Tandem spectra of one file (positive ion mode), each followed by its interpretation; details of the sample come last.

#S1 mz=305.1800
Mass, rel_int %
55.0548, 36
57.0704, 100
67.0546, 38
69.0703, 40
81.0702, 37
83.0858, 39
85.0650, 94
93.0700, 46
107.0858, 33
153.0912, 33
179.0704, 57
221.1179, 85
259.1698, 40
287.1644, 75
Small ions: 107.0858 C8H11+, 93.0700 C7H9+, 85.0650 C5H9O+, 83.0858 C6H11+, 81.0702 C6H9+, 69.0703 C5H9+, 67.0546 C5H7+, 57.0704 C4H9+, 55.0548 C4H7+. No confident formula. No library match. Retention time: 218 s.

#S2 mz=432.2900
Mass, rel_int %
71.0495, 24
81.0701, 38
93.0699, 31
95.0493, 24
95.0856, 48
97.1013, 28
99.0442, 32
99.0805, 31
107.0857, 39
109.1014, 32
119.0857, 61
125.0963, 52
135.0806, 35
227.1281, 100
Small ions: 119.0857 C9H11+, 109.1014 C8H13+, 107.0857 C8H11+, 99.0442 C5H7O2+, 97.1013 C7H13+, 95.0856 C7H11+, 95.0493 C6H7O+, 93.0699 C7H9+, 81.0701 C6H9+, 71.0495 C4H7O+. Formula candidates: C21H42N3O4S+ (100% of fragment height). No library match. Retention time: 221 s.

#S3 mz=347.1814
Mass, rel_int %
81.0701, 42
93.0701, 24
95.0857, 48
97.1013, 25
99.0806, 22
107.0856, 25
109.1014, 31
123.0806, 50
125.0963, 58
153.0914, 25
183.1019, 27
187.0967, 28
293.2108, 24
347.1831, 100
Best ion formula, uncertain: C18H28NaO5+. This ion alone may not settle the call. Retention time: 202 s.
Peak assignments: 81.0701 C6H9+; 93.0701 C7H9+; 95.0857 C7H11+; 97.1013 C7H13+; 99.0806 C6H11O+; 107.0856 C8H11+; 109.1014 C8H13+; 153.0914 C9H13O2+; 183.1019 C10H15O3+; 187.0967 C9H15O4+; 347.1831 precursor

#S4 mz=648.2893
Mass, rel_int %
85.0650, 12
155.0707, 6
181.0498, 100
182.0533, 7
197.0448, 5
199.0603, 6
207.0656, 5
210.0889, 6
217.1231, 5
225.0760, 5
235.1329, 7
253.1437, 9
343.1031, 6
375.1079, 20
Small ions: 155.0707 C8H11O3+, 85.0650 C5H9O+. No confident formula. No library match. Retention time: 142 s.

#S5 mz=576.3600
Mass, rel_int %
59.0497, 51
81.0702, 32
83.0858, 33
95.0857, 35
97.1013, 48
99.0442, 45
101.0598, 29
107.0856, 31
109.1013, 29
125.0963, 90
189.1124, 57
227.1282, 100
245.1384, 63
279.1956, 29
Small ions: 109.1013 C8H13+, 107.0856 C8H11+, 99.0442 C5H7O2+, 97.1013 C7H13+, 95.0857 C7H11+, 83.0858 C6H11+, 81.0702 C6H9+, 59.0497 C3H7O+. Formula candidates: C25H54NO13+ (100% of fragment height). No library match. Retention time: 223 s.

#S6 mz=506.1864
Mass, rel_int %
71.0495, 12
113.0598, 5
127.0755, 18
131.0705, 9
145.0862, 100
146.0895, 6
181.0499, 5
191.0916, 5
Formula candidates: C21H32NO13+ (89% of fragment height); C19H33NNaO13+ (89% of fragment height). If right, neutral C21H28O13, [M+NH4]+. Assuming C21H32NO13+: fragments: 191.0916 C8H15O5+, 181.0499 C9H9O4+, 145.0862 C7H13O3+, 131.0705 C6H11O3+, 127.0755 C7H11O2+, 113.0598 C6H9O2+, 71.0495 C4H7O+. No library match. Retention time: 140 s.

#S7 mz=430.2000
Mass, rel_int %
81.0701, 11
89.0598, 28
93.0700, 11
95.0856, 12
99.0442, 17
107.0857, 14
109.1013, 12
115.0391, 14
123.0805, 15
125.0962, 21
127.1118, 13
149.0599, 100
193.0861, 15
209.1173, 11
Small ions: 115.0391 C5H7O3+, 109.1013 C8H13+, 107.0857 C8H11+, 95.0856 C7H11+, 93.0700 C7H9+, 89.0598 C4H9O2+, 81.0701 C6H9+. Often a marker: 89.0598 (polyethylene glycol unit); isomers are possible. Formula candidates: C19H32N3O6S+ (96% of fragment height). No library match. Retention time: 181 s.

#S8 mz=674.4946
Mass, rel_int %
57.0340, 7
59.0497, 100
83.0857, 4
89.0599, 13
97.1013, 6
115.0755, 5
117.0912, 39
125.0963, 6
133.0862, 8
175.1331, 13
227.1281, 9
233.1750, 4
Small ions: 133.0862 C6H13O3+, 117.0912 C6H13O2+, 97.1013 C7H13+, 89.0599 C4H9O2+, 59.0497 C3H7O+, 57.0340 C3H5O+. No confident formula. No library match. Retention time: 223 s.

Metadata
Organism or sample type: Homo sapiens
Mass spectrometer: Q Exactive
Study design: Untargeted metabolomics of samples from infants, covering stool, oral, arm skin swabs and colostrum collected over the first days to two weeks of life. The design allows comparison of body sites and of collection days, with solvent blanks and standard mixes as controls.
Time: day 1
Method: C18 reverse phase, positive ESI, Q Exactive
Material: arm skin swab
Extract: ethanol-water (9:1)
Tags: SEED, untargeted metabolomics, fecal
Accession: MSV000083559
